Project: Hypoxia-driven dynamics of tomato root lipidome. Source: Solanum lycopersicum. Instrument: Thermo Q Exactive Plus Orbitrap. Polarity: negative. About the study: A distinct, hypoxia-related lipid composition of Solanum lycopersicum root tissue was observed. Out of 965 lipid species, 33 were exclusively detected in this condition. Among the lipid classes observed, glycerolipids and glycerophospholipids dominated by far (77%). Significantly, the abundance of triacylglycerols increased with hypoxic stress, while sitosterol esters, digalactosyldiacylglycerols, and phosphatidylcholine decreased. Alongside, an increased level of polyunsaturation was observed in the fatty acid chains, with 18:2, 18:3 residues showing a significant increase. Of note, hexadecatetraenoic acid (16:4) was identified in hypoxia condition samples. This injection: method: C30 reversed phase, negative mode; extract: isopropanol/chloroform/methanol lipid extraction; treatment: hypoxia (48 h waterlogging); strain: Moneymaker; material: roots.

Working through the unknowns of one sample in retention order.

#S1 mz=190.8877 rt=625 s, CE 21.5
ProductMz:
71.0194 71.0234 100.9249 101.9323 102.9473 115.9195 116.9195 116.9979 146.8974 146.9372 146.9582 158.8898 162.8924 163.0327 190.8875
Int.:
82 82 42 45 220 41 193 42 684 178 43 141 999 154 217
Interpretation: Likely inorganic or metal-containing ion. The spectrum may be mixed.

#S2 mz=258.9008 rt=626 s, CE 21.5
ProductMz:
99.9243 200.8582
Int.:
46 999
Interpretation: Likely inorganic or metal-containing ion. This scan alone may not settle the call.

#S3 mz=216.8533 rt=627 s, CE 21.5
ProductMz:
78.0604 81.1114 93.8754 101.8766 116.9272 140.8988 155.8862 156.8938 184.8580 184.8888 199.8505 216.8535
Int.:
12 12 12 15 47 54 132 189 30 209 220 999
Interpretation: Likely inorganic or metal-containing ion.

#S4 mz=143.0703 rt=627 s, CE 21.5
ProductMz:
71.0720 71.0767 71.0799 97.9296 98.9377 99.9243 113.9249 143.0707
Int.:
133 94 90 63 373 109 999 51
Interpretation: Likely inorganic or metal-containing ion. This scan alone may not settle the call. The spectrum may be mixed.

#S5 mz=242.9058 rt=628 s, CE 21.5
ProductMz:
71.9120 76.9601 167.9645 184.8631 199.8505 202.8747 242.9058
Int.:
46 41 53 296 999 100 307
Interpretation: Likely inorganic or metal-containing ion.

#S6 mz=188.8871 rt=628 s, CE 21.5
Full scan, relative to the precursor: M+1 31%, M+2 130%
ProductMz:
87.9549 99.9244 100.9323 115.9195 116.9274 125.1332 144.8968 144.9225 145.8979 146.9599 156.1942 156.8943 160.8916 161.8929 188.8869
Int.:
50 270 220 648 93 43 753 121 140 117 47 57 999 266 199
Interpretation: Likely inorganic or metal-containing ion.

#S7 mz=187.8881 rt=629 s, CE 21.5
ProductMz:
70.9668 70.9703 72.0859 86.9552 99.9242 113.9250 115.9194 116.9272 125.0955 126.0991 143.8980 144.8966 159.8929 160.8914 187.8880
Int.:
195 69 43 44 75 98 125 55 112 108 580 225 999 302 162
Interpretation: Likely inorganic or metal-containing ion.

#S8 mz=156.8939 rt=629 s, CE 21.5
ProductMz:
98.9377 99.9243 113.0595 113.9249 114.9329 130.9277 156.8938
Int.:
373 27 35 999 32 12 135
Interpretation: Likely inorganic or metal-containing ion. The spectrum may be mixed.

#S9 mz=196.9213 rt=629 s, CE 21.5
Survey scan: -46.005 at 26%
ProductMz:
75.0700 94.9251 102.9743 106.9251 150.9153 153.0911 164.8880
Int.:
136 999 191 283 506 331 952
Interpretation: Likely inorganic or metal-containing ion.

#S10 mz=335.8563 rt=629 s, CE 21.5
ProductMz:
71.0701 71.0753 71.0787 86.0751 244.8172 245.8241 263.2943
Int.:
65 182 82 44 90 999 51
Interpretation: Likely inorganic or metal-containing ion.

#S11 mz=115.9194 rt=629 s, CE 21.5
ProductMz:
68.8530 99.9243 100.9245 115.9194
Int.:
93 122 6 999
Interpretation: Likely inorganic or metal-containing ion. This scan alone may not settle the call.

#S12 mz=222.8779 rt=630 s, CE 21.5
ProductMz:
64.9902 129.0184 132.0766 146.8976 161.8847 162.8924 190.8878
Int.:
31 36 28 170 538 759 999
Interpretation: Likely inorganic or metal-containing ion.

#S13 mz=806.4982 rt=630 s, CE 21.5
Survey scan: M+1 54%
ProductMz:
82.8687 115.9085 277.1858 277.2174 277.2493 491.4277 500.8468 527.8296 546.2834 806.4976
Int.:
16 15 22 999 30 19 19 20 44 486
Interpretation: Peaks explained: 546.2834 C26H45NO9P-, 277.2174 C18H29O2-. Probably PS 38:6, C44H74NO10P, as [M-H]-.

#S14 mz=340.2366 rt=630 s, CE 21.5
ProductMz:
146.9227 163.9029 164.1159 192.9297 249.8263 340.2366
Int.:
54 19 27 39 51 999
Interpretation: The ion is C23H31O2-. What was isolated is the M+1 isotope of that ion.

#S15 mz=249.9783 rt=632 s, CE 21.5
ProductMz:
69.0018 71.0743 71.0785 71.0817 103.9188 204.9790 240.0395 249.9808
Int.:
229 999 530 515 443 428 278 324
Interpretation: Likely inorganic or metal-containing ion. The spectrum may be mixed.

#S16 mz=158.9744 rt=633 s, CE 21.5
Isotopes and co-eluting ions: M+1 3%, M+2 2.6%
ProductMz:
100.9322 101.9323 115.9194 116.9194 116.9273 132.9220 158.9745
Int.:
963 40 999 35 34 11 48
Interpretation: Likely inorganic or metal-containing ion.

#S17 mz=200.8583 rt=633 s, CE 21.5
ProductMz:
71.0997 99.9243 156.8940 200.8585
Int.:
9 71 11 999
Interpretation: Likely inorganic or metal-containing ion. This scan alone may not settle the call.

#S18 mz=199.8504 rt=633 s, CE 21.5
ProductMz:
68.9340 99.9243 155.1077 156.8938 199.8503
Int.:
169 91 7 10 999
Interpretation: Likely inorganic or metal-containing ion.

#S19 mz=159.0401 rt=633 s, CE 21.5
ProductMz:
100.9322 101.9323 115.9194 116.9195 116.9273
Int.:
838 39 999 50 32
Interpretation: Likely inorganic or metal-containing ion. The spectrum may be mixed.
